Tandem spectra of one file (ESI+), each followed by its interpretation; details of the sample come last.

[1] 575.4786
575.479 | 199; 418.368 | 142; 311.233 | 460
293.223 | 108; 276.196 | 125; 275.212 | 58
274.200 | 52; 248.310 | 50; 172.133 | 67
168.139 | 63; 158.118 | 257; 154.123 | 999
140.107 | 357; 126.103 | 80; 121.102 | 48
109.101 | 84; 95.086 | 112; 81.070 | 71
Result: Candidate ion formulas, none certain: C35H63N2O4+ (77% of fragment height). If C35H63N2O4+: fragment formulas: 418.368 C27H48NO2+, 311.233 C17H31N2O3+, 293.223 C17H29N2O2+, 276.196 C17H26NO2+, 275.212 C17H27N2O+, 172.133 C9H18NO2+, 168.139 C10H18NO+, 158.118 C8H16NO2+, 154.123 C9H16NO+, 140.107 C8H14NO+, 109.101 C8H13+, 95.086 C7H11+, 81.070 C6H9+. Eluted at 11.5 min.

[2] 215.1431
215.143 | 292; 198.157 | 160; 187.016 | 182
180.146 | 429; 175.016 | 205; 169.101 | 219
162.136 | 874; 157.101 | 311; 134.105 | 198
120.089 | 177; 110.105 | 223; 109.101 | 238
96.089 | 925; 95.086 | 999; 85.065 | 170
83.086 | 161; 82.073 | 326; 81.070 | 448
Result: Tentative composition C15H19O+. Some main peaks are unassigned, so the spectrum may be mixed. Eluted at 7.4 min.

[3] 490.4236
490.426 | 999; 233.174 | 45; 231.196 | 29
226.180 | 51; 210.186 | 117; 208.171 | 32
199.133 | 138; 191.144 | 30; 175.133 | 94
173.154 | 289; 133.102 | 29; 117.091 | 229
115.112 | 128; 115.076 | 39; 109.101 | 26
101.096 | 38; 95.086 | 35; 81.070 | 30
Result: Small ions: 173.154 C10H21O2+, 133.102 C10H13+, 117.091 C6H13O2+, 115.112 C7H15O+, 115.076 C6H11O2+, 109.101 C8H13+, 101.096 C6H13O+, 95.086 C7H11+, 81.070 C6H9+. Eluted at 12.0 min.

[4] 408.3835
408.381 | 32 [C26H50NO2+ (precursor)]; 256.264 | 29; 195.123 | 48
144.138 | 464 [C8H18NO+]; 144.102 | 999 [C7H14NO2+]; 133.086 | 25
127.075 | 74 [C7H11O2+]; 126.128 | 45 [C8H16N+]; 126.091 | 160 [C7H12NO+]
112.076 | 927 [C6H10NO+]; 109.101 | 67 [C8H13+]; 109.065 | 33
95.049 | 21; 89.060 | 46; 85.065 | 96 [C5H9O+]
84.081 | 56 [C5H10N+]; 83.049 | 23; 81.070 | 26
Result: Tentative composition C26H50NO2+. Eluted at 11.7 min.

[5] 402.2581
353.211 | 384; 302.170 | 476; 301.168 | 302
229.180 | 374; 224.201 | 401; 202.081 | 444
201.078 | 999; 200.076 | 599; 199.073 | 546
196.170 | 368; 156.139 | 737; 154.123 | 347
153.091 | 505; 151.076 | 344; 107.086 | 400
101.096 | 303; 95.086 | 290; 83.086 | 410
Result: Small ions: 156.139 C9H18NO+, 154.123 C9H16NO+, 153.091 C9H13O2+, 151.076 C9H11O2+, 107.086 C8H11+, 101.096 C6H13O+, 95.086 C7H11+, 83.086 C6H11+. Eluted at 10.5 min.

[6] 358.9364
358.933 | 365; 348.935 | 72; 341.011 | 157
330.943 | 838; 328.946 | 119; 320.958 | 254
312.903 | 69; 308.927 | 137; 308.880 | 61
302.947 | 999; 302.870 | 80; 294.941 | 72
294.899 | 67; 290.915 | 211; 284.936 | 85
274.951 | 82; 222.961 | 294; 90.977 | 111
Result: Reads as inorganic or metal-containing ion. Eluted at 0.6 min.

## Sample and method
Source given for the study: environmental samples
Acquired on: Q Exactive
Preparation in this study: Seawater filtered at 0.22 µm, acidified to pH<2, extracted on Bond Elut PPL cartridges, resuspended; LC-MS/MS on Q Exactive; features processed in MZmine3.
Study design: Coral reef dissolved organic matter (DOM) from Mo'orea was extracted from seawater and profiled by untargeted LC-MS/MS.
Material: seawater DOM (PPL extract)
Setting: coral reef, Mo'orea
Method: Q Exactive LC-MS/MS, PPL extract
Project: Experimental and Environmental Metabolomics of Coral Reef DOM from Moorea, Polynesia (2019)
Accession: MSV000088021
